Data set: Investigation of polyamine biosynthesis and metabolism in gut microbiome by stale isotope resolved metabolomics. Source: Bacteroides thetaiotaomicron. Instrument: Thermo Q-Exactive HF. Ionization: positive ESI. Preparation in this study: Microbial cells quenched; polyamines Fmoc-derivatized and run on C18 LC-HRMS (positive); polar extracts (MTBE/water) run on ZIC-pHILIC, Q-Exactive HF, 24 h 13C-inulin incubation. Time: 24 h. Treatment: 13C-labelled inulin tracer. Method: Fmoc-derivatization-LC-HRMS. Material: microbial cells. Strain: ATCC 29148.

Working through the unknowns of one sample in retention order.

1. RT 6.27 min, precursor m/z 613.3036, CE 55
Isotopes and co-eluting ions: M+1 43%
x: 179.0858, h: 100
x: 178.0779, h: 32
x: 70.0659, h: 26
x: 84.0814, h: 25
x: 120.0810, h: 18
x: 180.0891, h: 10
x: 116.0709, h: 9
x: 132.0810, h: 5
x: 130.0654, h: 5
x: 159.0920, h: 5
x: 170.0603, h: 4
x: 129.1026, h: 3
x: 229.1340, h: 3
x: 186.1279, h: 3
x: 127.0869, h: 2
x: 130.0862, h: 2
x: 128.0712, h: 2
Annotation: Main product ions: 179.0858 C14H11+, 132.0810 C9H10N+, 120.0810 C8H10N+, 116.0709 C5H10NO2+, 84.0814 C5H10N+, 70.0659 C4H8N+. Ion formula probably C35H41N4O6+.

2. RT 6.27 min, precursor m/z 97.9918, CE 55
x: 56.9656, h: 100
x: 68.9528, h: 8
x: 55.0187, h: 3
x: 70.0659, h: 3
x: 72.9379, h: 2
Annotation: Likely inorganic or metal-containing ion. The spectrum may be mixed.

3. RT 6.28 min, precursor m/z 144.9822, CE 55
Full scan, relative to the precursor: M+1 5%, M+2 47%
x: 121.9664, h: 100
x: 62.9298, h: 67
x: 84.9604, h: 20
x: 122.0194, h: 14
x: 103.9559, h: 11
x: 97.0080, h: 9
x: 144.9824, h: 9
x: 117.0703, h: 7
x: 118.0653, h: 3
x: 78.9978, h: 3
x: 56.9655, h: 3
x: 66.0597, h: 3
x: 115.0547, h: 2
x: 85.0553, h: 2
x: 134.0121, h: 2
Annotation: Likely inorganic or metal-containing ion.

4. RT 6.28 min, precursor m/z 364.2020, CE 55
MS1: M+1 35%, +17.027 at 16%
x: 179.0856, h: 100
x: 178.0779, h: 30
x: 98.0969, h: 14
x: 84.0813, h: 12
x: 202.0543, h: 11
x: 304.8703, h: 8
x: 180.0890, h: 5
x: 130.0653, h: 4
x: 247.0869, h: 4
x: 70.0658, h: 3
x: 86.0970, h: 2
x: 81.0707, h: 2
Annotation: Ion formula probably C22H26N3O2+.

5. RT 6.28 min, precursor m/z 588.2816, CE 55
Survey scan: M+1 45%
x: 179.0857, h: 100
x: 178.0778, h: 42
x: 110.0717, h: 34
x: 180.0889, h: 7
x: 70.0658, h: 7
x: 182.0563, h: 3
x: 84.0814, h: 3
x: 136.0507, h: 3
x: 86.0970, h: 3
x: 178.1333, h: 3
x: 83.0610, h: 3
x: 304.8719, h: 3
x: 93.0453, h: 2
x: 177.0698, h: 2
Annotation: Ion formula probably C32H38N5O6+.

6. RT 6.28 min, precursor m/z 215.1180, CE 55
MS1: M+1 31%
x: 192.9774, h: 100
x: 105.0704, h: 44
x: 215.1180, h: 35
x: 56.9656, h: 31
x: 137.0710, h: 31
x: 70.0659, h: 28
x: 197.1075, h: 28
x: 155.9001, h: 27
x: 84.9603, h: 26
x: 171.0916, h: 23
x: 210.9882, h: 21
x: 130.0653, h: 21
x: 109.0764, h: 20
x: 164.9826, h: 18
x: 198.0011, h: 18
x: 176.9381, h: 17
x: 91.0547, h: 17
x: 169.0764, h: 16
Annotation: Precursor loses H2O to 197.1075, C2H6O to 169.0764, C6H6 to 137.0710. Ion formula probably C13H15N2O+. This spectrum alone may not be enough to confirm it.

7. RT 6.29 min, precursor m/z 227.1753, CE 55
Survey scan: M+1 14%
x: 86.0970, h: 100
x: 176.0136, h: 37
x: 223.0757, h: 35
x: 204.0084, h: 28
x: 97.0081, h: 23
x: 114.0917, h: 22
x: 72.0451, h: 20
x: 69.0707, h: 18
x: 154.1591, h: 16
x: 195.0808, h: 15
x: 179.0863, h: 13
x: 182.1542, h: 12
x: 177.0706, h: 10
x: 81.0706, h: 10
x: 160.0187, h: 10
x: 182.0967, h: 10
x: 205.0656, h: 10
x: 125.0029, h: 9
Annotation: Precursor loses CH3NO to 182.1542. Ion C12H23N2O2+, likely [M+H]+ of C12H22N2O2; structure open. Class: Carboxylic acids and derivatives. A better scan would help confirm this.
Possible structures for C12H22N2O2 [M+H]+ (probability): Cyclo(L-leucyl-leucyl), CC(C)CC1NC(=O)C(CC(C)C)NC1=O 0.31; Cyclo-(Leu-Ile), CCC(C)C1N=C(O)C(CC(C)C)N=C1O 0.03; none of these 0.66

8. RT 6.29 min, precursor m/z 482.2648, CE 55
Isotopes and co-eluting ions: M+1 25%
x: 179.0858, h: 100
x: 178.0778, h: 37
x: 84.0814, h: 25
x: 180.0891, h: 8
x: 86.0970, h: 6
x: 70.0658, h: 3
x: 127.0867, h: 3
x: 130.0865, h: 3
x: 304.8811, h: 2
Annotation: Peaks explained: 179.0858 C14H11+, 86.0970 C5H12N+, 84.0814 C5H10N+. Ion formula probably C27H36N3O5+.

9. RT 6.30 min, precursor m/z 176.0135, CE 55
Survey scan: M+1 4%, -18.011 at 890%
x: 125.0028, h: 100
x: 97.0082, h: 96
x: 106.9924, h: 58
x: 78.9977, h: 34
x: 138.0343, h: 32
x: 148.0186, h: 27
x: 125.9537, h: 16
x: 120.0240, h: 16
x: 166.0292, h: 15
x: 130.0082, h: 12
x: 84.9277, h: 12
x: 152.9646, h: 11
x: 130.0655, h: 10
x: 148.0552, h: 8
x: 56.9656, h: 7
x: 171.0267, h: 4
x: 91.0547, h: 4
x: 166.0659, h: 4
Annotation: Precursor loses CO to 148.0186, CH2O2 to 130.0082. No formula scored well. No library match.

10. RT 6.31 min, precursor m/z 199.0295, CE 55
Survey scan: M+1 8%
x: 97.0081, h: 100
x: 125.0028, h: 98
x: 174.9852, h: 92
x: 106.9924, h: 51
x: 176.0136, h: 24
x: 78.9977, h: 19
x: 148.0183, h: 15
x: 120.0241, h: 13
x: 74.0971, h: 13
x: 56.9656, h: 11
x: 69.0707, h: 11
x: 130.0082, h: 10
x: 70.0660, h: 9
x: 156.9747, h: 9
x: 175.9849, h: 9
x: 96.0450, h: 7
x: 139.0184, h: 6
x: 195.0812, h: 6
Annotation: Fragments with one fitting formula: 96.0450 C5H6NO+. No formula scored well. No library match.

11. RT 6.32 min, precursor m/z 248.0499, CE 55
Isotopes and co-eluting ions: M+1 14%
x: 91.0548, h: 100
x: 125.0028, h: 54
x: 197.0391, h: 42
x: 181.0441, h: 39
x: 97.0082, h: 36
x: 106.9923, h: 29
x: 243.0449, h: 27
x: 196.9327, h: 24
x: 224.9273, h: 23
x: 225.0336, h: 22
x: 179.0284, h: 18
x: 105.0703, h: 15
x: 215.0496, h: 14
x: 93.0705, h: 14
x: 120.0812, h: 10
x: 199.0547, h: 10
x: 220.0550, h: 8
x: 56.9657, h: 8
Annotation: Fragments with one fitting formula: 105.0703 C8H9+, 93.0705 C7H9+, 91.0548 C7H7+. Possible markers: 91.0548 (benzyl or tropylium). No formula scored well. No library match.

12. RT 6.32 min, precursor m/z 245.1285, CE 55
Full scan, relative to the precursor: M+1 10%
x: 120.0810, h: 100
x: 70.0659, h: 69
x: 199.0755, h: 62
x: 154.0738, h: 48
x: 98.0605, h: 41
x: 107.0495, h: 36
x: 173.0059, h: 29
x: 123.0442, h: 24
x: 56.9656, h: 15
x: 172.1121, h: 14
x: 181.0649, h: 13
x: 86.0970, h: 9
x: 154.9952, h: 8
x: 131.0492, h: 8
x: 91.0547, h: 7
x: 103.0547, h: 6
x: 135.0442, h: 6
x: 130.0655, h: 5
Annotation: Likely cyclo(L-Phe-D-Pro), O=C1NC(Cc2ccccc2)C(=O)N2CCCC12 or a close isomer (C14H16N2O2, [M+H]+). Class: Carboxylic acids and derivatives.
Possible structures for C14H16N2O2 [M+H]+ (probability): cyclo(L-Phe-D-Pro), O=C1NC(Cc2ccccc2)C(=O)N2CCCC12 0.75; O=C1NC(=O)C(Cc2ccccc2)N2CCCC12 0.03; none of these 0.22

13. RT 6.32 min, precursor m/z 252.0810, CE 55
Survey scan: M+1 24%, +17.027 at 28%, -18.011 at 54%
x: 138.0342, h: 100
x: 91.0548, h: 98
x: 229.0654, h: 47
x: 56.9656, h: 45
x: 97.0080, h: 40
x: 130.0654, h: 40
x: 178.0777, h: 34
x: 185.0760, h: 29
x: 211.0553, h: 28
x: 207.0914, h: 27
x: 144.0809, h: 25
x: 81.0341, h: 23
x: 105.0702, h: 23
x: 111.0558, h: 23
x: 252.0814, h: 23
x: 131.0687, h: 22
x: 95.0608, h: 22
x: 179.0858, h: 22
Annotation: Fragments with one fitting formula: 144.0809 C10H10N+, 130.0654 C9H8N+, 91.0548 C7H7+. Possible markers: 130.0654 (indole methylene), 91.0548 (benzyl or tropylium). No formula scored well. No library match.

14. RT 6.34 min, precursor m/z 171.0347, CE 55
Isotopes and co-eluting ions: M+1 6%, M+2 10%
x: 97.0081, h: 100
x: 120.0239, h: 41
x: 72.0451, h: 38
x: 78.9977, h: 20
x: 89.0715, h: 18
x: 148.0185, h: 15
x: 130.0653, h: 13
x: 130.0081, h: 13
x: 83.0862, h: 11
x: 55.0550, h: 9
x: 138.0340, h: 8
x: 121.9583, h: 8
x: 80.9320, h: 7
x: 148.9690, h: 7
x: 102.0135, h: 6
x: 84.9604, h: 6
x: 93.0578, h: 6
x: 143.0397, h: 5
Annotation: No formula scored well. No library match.

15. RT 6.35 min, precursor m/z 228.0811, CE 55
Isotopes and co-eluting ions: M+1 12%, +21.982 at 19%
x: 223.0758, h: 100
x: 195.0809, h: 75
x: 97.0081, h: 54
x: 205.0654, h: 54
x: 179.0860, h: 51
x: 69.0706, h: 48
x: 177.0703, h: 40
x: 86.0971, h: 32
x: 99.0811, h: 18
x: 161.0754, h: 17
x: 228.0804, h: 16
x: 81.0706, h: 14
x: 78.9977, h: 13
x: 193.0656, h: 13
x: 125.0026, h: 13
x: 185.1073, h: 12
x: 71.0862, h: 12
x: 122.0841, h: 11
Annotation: Fragments with one fitting formula: 99.0811 C6H11O+, 86.0971 C5H12N+, 69.0706 C5H9+. Possible markers: 86.0971 (leucine or isoleucine immonium). No formula scored well. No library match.

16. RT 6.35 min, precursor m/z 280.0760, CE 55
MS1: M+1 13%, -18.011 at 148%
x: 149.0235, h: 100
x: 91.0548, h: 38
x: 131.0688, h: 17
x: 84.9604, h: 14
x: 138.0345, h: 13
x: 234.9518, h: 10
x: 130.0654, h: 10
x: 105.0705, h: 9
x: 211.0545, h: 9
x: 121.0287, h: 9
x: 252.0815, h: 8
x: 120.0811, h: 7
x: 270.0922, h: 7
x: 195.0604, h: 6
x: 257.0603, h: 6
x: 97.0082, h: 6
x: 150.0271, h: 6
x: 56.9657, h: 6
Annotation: Fragments with one fitting formula: 149.0235 C8H5O3+, 130.0654 C9H8N+, 91.0548 C7H7+. Possible markers: 149.0235 (phthalate), 91.0548 (benzyl or tropylium). Ranked ion formulas (unconfirmed): C12H14N3O3S+ (score 0.39, explains 58%). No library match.

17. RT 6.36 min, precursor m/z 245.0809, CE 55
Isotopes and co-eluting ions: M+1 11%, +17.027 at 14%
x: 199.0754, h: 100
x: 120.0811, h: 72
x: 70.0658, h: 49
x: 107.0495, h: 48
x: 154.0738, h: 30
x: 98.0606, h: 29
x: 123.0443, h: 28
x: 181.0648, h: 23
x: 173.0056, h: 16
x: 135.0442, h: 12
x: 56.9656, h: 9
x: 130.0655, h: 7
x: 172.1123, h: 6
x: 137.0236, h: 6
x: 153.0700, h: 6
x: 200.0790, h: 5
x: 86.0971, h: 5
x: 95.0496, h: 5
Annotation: Precursor loses CH2O2 to 199.0754, CH2O2 + H2O to 181.0648. Fragments with one fitting formula: 107.0495 C7H7O+, 98.0606 C5H8NO+, 70.0658 C4H8N+. Possible markers: 70.0658 (proline immonium). No formula scored well. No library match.

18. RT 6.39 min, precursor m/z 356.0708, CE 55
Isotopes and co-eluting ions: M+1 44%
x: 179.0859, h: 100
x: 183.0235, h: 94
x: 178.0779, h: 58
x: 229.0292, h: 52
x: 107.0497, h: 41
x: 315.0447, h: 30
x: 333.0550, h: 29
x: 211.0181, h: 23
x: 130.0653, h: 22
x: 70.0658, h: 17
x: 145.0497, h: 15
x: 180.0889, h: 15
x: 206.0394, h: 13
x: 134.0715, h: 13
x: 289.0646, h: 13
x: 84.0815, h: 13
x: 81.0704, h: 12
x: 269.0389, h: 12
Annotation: Fragments with one fitting formula: 130.0653 C9H8N+, 107.0497 C7H7O+, 70.0658 C4H8N+. Possible markers: 130.0653 (indole methylene), 70.0658 (proline immonium). No formula scored well. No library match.

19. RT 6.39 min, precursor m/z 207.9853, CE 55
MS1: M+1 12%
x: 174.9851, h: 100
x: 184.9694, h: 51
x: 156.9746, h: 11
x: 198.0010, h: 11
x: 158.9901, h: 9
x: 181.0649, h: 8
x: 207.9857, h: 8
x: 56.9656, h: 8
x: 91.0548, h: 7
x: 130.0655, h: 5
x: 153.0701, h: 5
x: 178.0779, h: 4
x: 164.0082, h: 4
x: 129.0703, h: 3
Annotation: Likely inorganic or metal-containing ion.

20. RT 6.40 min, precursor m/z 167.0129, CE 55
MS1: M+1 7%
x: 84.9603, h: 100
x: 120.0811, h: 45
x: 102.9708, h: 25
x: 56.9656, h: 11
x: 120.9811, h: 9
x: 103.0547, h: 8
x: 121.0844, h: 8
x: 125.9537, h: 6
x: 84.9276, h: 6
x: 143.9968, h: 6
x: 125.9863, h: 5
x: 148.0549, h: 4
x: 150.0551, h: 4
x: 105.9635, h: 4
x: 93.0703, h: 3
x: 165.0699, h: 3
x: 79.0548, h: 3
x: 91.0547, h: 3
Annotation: No formula scored well. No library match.

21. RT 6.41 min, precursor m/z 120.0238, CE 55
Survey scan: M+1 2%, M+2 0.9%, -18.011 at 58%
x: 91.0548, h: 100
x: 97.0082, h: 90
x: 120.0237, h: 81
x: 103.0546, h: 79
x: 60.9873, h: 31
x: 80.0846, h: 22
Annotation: No formula scored well. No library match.

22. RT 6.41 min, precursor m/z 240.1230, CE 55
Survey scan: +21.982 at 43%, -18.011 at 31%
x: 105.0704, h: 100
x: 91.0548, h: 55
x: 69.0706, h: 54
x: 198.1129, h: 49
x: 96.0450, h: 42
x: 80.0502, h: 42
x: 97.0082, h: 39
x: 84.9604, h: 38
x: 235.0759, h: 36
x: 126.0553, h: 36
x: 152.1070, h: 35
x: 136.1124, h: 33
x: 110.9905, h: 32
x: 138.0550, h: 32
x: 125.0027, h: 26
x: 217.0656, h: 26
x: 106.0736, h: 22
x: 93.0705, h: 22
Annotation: Precursor loses C2H2O to 198.1129. Ion C12H18NO4+, likely [M+H]+ of C12H17NO4; structure open.

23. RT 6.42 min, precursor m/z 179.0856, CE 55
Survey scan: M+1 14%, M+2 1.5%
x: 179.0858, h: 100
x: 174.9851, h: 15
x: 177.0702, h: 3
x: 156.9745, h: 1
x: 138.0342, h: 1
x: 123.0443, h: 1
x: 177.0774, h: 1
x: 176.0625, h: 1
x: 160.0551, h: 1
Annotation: Ion formula probably C14H11+. Possibly formed in the source.

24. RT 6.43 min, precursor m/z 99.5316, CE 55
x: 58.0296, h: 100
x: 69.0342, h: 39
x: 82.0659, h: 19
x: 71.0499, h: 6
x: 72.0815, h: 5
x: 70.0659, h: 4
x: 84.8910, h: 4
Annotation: No formula scored well. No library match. The spectrum may be mixed.

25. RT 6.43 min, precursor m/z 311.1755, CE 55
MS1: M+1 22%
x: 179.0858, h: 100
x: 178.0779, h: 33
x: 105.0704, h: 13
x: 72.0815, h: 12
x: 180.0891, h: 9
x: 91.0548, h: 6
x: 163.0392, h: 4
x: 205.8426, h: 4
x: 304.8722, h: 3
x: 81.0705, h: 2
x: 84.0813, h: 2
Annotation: Tentatively NCCCCNC(=O)OCC1c2ccccc2-c2ccccc21 or a related isomer (C19H22N2O2, [M+H]+). Class: Fluorenes.
Possible structures for C19H22N2O2 [M+H]+ (probability): NCCCCNC(=O)OCC1c2ccccc2-c2ccccc21 0.45; none of these 0.55
